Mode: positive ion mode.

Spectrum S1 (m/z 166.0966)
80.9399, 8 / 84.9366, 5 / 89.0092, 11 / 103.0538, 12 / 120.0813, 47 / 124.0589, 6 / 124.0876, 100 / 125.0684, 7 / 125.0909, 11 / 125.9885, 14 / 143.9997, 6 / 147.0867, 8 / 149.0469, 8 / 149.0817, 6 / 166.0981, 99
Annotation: Low-mass fragments fit 120.0813 C8H10N+. Often a marker: 120.0813 (phenylalanine immonium); isomers are possible. Elutes at 6.2 min.

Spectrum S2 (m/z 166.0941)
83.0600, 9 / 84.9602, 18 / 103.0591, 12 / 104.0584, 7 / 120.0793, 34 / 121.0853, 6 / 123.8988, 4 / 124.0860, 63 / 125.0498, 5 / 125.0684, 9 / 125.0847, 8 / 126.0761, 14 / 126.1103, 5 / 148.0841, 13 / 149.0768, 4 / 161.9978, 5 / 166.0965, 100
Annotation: Precursor loses H2O to 148.0841. Low-mass fragments fit 83.0600 C4H7N2+. Elutes at 6.2 min.

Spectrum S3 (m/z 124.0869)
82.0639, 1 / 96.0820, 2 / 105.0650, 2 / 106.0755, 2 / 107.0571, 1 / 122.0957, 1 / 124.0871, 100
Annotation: Likely formula C6H9N3 ([M+H]+, ion C6H10N3+). Elutes at 6.2 min.

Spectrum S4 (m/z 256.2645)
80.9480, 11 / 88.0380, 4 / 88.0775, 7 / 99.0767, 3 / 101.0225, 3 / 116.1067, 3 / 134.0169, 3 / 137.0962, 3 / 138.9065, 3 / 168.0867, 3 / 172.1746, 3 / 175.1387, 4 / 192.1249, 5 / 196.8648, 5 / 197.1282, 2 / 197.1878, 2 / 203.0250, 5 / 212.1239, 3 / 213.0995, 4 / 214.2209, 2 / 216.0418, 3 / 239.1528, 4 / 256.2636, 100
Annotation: Tentative composition C16H34NO+. A better scan would help confirm this. Elutes at 6.3 min.

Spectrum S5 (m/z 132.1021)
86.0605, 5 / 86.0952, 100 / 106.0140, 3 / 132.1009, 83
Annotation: Tentative composition C6H14NO2+. A better scan would help confirm this. Elutes at 6.4 min.

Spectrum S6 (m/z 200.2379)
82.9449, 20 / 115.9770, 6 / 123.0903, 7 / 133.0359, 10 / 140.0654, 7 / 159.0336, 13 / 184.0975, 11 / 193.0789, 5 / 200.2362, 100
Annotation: Ion formula C13H30N+; adduct and structure open. Elutes at 6.5 min.

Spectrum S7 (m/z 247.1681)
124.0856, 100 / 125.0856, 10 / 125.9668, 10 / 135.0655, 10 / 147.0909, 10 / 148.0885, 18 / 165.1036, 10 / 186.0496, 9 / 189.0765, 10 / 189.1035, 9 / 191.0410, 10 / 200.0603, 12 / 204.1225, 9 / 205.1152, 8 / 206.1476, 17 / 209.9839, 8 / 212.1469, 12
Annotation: Tentative composition C12H19N6+. A better scan would help confirm this. Elutes at 6.5 min.

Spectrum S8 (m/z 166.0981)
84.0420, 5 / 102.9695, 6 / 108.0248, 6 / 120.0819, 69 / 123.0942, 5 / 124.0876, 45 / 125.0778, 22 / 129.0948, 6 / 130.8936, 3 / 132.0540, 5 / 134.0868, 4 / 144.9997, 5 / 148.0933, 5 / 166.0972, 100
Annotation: Tentative composition C8H12N3O+. A better scan would help confirm this. Elutes at 6.7 min.

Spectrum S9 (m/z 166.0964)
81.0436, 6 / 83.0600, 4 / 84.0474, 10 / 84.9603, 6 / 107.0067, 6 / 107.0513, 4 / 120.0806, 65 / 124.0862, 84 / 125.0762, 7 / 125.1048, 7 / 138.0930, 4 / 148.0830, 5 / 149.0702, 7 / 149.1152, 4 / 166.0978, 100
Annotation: Precursor loses C2H2O to 124.0862. Low-mass fragments fit 120.0806 C8H10N+, 83.0600 C4H7N2+. Often a marker: 120.0806 (phenylalanine immonium); isomers are possible. Elutes at 6.7 min.

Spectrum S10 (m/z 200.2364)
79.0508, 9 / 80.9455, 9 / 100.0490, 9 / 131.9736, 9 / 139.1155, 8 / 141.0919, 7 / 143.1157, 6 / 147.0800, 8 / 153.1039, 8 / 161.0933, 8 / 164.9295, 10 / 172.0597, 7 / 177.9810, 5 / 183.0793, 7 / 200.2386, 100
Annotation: Tentative composition C13H30N+. A better scan would help confirm this. Elutes at 6.8 min.

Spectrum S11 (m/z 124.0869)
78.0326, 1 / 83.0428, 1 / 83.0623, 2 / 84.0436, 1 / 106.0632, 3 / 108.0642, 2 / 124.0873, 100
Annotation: Tentative composition C6H10N3+. Elutes at 7.0 min.

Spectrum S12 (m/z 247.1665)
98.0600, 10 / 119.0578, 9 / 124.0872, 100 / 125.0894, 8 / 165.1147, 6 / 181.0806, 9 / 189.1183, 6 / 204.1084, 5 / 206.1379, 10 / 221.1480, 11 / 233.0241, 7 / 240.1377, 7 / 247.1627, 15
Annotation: Ion formula C12H19N6+; adduct and structure open. A better scan would help confirm this. Estimated probability 0.96. Elutes at 7.1 min.
Peak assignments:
  124.0872: C6H10N3+

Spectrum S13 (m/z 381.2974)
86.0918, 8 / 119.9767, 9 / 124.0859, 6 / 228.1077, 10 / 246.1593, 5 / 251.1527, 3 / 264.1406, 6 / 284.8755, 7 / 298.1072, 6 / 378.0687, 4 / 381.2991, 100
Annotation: Ion formula C21H42NaO4+; adduct and structure open. Another ion of the same compound would help confirm this. Elutes at 7.2 min.

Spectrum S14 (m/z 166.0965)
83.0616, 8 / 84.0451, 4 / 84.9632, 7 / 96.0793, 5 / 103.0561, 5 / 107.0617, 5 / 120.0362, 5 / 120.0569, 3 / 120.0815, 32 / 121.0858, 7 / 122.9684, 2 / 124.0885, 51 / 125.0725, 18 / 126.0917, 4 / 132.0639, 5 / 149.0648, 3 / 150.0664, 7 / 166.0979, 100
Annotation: Low-mass fragments fit 120.0815 C8H10N+, 84.0451 C4H6NO+. Often a marker: 120.0815 (phenylalanine immonium); isomers are possible. Elutes at 7.3 min.

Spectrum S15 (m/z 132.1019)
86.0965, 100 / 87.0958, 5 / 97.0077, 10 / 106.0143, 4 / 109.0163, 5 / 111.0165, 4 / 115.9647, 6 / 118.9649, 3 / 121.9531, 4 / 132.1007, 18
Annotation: Likely formula C6H13NO2 ([M+H]+, ion C6H14NO2+). Class: Carboxylic acids and derivatives. A better scan would help confirm this. Estimated probability 0.92. Elutes at 7.5 min.
Peak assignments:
  86.0965: C5H12N+ (CH2O2 lost)
  132.1007: C6H14NO2+ (precursor)
Structure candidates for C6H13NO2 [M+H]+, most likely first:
  0.47 Leucine, CC(C)CC(N)C(=O)O
  0.06 Isoleucine, CCC(C)C(N)C(=O)O
  0.47 other

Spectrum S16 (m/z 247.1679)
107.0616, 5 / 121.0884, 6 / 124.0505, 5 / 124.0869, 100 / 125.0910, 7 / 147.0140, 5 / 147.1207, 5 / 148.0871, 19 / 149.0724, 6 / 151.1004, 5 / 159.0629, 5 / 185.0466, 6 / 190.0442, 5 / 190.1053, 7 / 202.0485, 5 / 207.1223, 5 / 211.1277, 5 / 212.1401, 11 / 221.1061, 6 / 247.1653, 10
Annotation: Ion formula C12H19N6+; adduct and structure open. A better scan would help confirm this. Estimated probability 0.92. Elutes at 7.6 min.
Peak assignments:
  124.0869: C6H10N3+
  148.0871: C8H10N3+ (C4H9N3 lost)
  247.1653: C12H19N6+ (precursor)

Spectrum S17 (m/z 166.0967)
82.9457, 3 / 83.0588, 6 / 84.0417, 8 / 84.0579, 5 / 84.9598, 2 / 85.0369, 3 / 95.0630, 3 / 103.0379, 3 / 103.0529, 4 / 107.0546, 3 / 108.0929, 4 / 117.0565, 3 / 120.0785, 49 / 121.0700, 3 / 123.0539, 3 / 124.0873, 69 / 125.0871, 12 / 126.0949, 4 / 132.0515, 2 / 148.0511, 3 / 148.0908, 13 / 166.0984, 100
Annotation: Tentative composition C8H12N3O+. A better scan would help confirm this. Elutes at 7.8 min.

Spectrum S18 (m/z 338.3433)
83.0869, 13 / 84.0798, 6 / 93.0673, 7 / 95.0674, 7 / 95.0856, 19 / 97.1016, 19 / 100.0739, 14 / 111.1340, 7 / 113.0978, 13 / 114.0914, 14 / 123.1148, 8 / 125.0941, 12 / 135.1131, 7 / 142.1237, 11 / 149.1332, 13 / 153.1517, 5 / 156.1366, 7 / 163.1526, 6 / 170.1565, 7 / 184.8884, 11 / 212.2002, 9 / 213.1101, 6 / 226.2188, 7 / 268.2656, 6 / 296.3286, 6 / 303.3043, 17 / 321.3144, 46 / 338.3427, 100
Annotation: Probably FA 22:1 amide, C22H43NO, as [M+H]+. Elutes at 7.9 min.

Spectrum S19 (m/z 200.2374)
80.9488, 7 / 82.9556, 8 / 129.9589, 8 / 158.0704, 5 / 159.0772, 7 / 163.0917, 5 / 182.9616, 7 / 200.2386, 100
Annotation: Tentative composition C13H30N+. Elutes at 7.9 min.

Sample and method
Source: Escherichia coli
Mass spectrometer: maXis 4G
Preparation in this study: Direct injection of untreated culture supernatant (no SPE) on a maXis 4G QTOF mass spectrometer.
This injection: extract: untreated, no SPE; setting: American Gut bloom isolates; method: direct injection, maXis 4G; material: culture supernatant
Project: AMG Bloom Attack untreated supernatant
